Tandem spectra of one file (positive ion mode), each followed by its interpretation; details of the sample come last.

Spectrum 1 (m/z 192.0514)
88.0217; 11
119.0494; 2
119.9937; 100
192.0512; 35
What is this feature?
Likely formula C7H13NOS2 ([M+H]+, ion C7H14NOS2+). A better scan would help confirm this. (p = 0.72). RT = 70 s.
Peaks:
- 192.0512: C7H14NOS2+ precursor
- 119.9937: C3H6NS2+ (C4H8O lost)
- 88.0217: C3H6NS+ (C4H8OS lost)

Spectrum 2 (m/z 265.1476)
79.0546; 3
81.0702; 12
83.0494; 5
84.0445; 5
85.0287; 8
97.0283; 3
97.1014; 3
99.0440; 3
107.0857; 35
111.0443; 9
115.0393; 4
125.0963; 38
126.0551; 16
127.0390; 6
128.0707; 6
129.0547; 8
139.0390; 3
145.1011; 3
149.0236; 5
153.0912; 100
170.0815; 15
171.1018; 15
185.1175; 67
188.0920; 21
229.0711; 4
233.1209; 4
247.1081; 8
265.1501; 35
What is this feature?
By mass alone: 107.0857 C8H11+, 81.0702 C6H9+. Formula candidates: C12H25O4S+ (69% of fragment height). RT = 69 s

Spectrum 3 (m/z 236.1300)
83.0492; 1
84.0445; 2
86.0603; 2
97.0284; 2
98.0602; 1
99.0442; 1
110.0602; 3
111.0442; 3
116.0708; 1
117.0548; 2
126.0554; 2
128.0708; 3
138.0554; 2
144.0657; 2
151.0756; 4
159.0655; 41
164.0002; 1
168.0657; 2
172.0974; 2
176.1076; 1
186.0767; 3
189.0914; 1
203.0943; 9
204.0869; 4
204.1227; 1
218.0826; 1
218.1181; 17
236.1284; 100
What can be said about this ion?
Likely formula C13H17NO3 ([M+H]+, ion C13H18NO3+). RT = 68 s

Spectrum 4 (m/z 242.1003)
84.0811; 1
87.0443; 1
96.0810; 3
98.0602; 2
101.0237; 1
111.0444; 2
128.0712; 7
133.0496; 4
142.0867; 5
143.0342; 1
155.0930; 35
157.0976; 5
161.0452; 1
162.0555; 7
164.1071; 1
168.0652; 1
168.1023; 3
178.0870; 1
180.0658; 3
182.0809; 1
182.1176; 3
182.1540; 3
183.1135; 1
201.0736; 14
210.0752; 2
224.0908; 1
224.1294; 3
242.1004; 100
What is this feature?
Best ion formula, uncertain: C9H17NNaO5+. A better scan would help confirm this. RT = 66 s

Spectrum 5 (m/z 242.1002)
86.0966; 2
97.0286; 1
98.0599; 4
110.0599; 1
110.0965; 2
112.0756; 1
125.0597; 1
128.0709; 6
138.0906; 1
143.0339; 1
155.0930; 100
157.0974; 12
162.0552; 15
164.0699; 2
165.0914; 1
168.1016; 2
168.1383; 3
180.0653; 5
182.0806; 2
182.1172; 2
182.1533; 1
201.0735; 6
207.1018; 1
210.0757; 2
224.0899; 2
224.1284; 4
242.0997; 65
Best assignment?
Best ion formula, uncertain: C9H17NNaO5+. A better scan would help confirm this. RT = 74 s

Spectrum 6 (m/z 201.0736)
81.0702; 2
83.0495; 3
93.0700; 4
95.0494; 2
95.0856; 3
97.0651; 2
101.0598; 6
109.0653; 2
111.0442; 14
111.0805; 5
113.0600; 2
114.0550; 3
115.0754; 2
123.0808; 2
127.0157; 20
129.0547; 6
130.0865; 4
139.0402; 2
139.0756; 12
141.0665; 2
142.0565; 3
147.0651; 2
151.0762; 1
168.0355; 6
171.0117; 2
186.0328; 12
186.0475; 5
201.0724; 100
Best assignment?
Best ion formula, uncertain: C7H14NaO5+. A better scan would help confirm this. RT = 67 s

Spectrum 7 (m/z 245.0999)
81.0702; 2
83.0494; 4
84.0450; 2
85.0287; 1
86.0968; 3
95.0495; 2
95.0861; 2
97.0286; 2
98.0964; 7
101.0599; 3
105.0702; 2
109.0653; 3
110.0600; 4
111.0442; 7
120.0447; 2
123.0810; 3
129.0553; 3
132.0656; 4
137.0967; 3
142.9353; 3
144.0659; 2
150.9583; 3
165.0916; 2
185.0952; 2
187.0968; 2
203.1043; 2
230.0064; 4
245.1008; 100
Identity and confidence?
By mass alone: 110.0600 C6H8NO+, 109.0653 C7H9O+, 105.0702 C8H9+, 101.0599 C5H9O2+, 98.0964 C6H12N+, 95.0861 C7H11+, 95.0495 C6H7O+, 86.0968 C5H12N+, 84.0450 C4H6NO+, 83.0494 C5H7O+, 81.0702 C6H9+. RT = 71 s

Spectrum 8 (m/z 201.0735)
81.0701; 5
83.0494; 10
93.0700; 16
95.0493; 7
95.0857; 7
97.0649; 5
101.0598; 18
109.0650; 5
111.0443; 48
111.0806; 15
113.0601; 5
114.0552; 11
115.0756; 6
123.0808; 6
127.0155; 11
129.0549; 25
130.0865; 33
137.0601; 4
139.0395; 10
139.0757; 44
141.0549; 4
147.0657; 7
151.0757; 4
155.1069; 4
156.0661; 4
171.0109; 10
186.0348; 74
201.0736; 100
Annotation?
Ion formula C7H14NaO5+; adduct and structure open. A better scan would help confirm this. RT = 73 s

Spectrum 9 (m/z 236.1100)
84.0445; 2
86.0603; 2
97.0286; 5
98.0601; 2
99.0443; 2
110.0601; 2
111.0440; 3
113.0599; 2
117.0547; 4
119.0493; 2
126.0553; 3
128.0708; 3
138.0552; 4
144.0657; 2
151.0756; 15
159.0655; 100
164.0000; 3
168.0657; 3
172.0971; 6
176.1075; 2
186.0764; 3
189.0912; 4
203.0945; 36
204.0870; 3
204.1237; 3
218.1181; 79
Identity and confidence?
Unassigned. RT = 72 s

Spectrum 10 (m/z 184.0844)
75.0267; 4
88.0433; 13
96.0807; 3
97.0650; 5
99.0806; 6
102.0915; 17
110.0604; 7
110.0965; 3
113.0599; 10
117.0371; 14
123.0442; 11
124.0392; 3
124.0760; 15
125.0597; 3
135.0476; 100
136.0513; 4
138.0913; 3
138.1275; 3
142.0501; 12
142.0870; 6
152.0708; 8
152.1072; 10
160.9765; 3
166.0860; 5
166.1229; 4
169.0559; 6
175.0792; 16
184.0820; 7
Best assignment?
By mass alone: 152.0708 C8H10NO2+, 142.0870 C7H12NO2+, 142.0501 C6H8NO3+, 124.0760 C7H10NO+, 123.0442 C7H7O2+, 113.0599 C6H9O2+, 110.0604 C6H8NO+, 102.0915 C5H12NO+. RT = 72 s

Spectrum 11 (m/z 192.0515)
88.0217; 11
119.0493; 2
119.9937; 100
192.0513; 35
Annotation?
Likely formula C7H13NOS2 ([M+H]+, ion C7H14NOS2+). A better scan would help confirm this. (p = 0.72). RT = 76 s.
Peaks:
- 192.0513: C7H14NOS2+ precursor
- 119.9937: C3H6NS2+ (C4H8O lost)
- 88.0217: C3H6NS+ (C4H8OS lost)

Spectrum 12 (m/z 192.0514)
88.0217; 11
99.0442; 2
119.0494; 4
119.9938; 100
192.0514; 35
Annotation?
Likely formula C7H13NOS2 ([M+H]+, ion C7H14NOS2+). A better scan would help confirm this. (p = 0.72). RT = 64 s.
Peaks:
- 192.0514: C7H14NOS2+ precursor
- 119.9938: C3H6NS2+ (C4H8O lost)
- 88.0217: C3H6NS+ (C4H8OS lost)

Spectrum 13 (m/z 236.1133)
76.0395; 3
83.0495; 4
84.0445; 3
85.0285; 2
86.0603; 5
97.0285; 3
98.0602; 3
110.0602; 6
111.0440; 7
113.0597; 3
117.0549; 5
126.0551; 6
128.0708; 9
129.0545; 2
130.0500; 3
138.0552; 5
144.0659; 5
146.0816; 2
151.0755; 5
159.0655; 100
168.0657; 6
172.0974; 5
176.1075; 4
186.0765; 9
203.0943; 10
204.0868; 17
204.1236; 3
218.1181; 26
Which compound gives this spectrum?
Best ion formula, uncertain: C9H18NO6+. (p = 0.85). RT = 67 s.
Peaks:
- 204.0868: C8H14NO5+ (CH4O lost)
- 186.0765: C8H12NO4+ (CH6O2 lost)
- 172.0974: C8H14NO3+ (CH2O2 + H2O lost)
- 168.0657: C8H10NO3+ (CH8O3 lost)
- 159.0655: C7H11O4+ (C2H7NO2 lost)
- 144.0659: C6H10NO3+ (C3H8O3 lost)
- 138.0552: C7H8NO2+ (C2H10O4 lost)
- 128.0708: C6H10NO2+ (C3H8O4 lost)
- 126.0551: C6H8NO2+ (C3H10O4 lost)
- 117.0549: C5H9O3+ (C4H9NO3 lost)
- 111.0440: C6H7O2+ (C3H11NO4 lost)
- 110.0602: C6H8NO+ (C3H10O5 lost)
- 86.0603: C4H8NO+ (C5H10O5 lost)
- 83.0495: C5H7O+ (C4H11NO5 lost)
Possible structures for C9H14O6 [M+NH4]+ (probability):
- triacetin, CC(=O)OCC(COC(C)=O)OC(C)=O: 24%
- other: 76%

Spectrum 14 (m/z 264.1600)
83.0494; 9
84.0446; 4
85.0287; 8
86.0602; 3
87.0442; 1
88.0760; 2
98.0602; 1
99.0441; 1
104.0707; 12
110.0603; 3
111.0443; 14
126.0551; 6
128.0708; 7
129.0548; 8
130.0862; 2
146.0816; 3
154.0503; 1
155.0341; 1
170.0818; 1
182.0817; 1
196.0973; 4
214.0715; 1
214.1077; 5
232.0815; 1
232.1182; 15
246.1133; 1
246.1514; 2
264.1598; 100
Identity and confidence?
Ion formula C15H22NO3+; adduct and structure open. (p = 1.00). RT = 71 s.
Peaks:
- 264.1598: C15H22NO3+ precursor
- 196.0973: C10H14NO3+ (C5H8 lost)
- 182.0817: C9H12NO3+ (C6H10 lost)
- 170.0818: C8H12NO3+ (C7H10 lost)
- 154.0503: C7H8NO3+ (C8H14 lost)
- 146.0816: C6H12NO3+ (C9H10 lost)
- 130.0862: C6H12NO2+ (C9H10O lost)
- 129.0548: C6H9O3+ (C9H13N lost)
- 128.0708: C6H10NO2+ (C9H12O lost)
- 126.0551: C6H8NO2+ (C9H14O lost)
- 111.0443: C6H7O2+ (C9H15NO lost)
- 110.0603: C6H8NO+ (C9H14O2 lost)
- 104.0707: C4H10NO2+ (C11H12O lost)
- 99.0441: C5H7O2+ (C10H15NO lost)
- 98.0602: C5H8NO+ (C10H14O2 lost)
- 88.0760: C4H10NO+ (C11H12O2 lost)
- 87.0442: C4H7O2+ (C11H15NO lost)
- 86.0602: C4H8NO+ (C11H14O2 lost)
- 85.0287: C4H5O2+ (C11H17NO lost)
- 84.0446: C4H6NO+ (C11H16O2 lost)
- 83.0494: C5H7O+ (C10H15NO2 lost)

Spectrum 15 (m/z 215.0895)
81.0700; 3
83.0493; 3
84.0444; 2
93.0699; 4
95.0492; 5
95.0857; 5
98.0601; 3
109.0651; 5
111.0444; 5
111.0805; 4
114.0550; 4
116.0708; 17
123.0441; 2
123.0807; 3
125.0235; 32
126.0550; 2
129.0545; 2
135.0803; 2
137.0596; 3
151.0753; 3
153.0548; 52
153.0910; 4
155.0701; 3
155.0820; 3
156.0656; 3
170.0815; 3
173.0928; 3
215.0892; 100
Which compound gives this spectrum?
Best ion formula, uncertain: C8H16NaO5+. RT = 69 s

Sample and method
Source given for the study: environmental samples
MS platform: Q Exactive
Extract: solid-phase extraction (PPL)
Material: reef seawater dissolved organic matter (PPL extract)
Setting: coral reef, Moorea
Dataset: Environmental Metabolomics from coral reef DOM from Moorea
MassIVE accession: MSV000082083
